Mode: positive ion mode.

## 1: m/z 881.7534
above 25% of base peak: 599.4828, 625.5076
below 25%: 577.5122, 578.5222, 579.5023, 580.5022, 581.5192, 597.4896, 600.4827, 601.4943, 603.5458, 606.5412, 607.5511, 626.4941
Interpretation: The ion is C55H102NaO6+. This scan alone may not settle the call. Some main peaks are unassigned, so the spectrum may be mixed. Eluted at 28.1 min.

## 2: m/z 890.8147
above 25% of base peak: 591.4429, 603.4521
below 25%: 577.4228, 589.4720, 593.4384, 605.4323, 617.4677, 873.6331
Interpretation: Best ion formula, uncertain: C56H108NO6+. Some main peaks are unassigned, so the spectrum may be mixed. Eluted at 28.3 min.

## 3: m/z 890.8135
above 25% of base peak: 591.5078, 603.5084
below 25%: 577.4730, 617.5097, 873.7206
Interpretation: The ion is C56H108NO6+. Some main peaks are unassigned, so the spectrum may be mixed. Eluted at 28.2 min.

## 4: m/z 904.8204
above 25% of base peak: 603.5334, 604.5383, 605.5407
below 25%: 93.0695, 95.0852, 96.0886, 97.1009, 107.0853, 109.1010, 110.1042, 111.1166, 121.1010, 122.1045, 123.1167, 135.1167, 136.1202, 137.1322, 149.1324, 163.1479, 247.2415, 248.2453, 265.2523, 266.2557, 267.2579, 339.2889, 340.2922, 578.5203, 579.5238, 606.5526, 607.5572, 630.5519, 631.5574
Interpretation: The ion is C57H108NO6+. What was isolated is the M+2 isotope of that ion. Eluted at 28.0 min.

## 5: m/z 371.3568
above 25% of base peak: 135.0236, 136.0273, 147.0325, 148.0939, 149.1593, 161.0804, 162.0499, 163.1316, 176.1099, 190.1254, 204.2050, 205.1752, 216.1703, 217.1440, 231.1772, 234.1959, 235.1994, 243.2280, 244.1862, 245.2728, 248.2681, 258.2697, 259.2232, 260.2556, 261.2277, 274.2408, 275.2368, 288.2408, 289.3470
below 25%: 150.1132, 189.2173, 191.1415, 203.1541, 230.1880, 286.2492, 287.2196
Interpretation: Best ion formula, uncertain: C27H45+. What was isolated is the M+2 isotope of that ion. Eluted at 28.0 min.

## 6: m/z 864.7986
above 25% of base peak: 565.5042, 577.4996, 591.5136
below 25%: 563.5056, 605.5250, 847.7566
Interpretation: The ion is C54H106NO6+. This scan alone may not settle the call. Some main peaks are unassigned, so the spectrum may be mixed. Eluted at 28.2 min.

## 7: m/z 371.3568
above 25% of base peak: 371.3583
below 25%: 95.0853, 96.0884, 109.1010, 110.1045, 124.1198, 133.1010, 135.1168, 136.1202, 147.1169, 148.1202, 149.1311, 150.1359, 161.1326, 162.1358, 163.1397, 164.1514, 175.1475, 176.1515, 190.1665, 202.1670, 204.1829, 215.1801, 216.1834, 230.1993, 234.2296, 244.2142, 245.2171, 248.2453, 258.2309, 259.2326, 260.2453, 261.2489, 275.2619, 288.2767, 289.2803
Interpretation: Fragments with one fitting formula: 161.1326 C12H17+, 147.1169 C11H15+, 135.1168 C10H15+, 133.1010 C10H13+, 109.1010 C8H13+, 95.0853 C7H11+. Eluted at 28.0 min.

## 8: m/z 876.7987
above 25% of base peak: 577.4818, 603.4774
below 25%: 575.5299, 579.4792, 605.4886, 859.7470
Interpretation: Best ion formula, uncertain: C55H106NO6+. Eluted at 28.4 min.
Assigned peaks: m/z 577.4818 C36H65O5+

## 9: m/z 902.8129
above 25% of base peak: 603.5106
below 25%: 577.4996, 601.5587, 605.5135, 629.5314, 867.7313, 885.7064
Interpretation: Best ion formula, uncertain: C57H108NO6+. This scan alone may not settle the call. Some main peaks are unassigned, so the spectrum may be mixed. Eluted at 28.1 min.

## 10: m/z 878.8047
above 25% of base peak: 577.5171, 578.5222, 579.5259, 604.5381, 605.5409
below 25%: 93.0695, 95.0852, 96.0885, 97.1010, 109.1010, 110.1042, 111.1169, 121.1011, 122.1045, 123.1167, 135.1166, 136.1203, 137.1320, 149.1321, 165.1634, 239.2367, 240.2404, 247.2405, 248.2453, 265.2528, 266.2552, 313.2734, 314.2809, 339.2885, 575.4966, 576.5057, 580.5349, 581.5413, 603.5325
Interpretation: Best ion formula, uncertain: C55H106NO6+. What was isolated is the M+2 isotope of that ion. Eluted at 28.1 min.

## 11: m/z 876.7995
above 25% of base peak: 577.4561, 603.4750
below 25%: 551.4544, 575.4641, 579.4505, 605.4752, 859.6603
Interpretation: The ion is C55H106NO6+. This scan alone may not settle the call. Some main peaks are unassigned, so the spectrum may be mixed. Eluted at 28.2 min.

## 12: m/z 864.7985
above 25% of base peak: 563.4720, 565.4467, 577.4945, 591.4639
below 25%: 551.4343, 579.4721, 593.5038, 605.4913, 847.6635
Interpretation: Best ion formula, uncertain: C54H106NO6+. This scan alone may not settle the call. Some main peaks are unassigned, so the spectrum may be mixed. Eluted at 28.3 min.

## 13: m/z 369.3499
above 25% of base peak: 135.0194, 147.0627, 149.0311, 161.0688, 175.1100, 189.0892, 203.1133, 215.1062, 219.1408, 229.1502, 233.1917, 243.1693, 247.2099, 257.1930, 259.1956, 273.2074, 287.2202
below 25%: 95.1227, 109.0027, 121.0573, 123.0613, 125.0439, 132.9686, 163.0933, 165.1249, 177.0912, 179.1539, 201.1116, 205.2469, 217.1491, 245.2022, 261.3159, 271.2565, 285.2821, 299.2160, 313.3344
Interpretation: The ion is C27H45+. This scan alone may not settle the call. Some main peaks are unassigned, so the spectrum may be mixed. Eluted at 28.0 min.

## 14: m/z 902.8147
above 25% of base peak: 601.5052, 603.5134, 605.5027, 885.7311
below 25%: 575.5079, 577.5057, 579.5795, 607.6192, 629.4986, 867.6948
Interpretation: Best ion formula, uncertain: C57H108NO6+. Some main peaks are unassigned, so the spectrum may be mixed. Eluted at 28.3 min.

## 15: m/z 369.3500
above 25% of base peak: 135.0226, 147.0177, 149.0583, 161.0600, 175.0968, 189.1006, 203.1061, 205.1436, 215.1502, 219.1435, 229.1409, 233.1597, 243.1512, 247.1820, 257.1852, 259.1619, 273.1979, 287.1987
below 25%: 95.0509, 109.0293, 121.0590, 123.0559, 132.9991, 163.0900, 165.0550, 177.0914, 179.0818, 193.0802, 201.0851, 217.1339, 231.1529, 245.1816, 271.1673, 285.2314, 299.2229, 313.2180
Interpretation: The ion is C27H45+. This scan alone may not settle the call. Some main peaks are unassigned, so the spectrum may be mixed. Eluted at 28.2 min.

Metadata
Species: Homo sapiens
Instrument: LTQ Velos ETD
Run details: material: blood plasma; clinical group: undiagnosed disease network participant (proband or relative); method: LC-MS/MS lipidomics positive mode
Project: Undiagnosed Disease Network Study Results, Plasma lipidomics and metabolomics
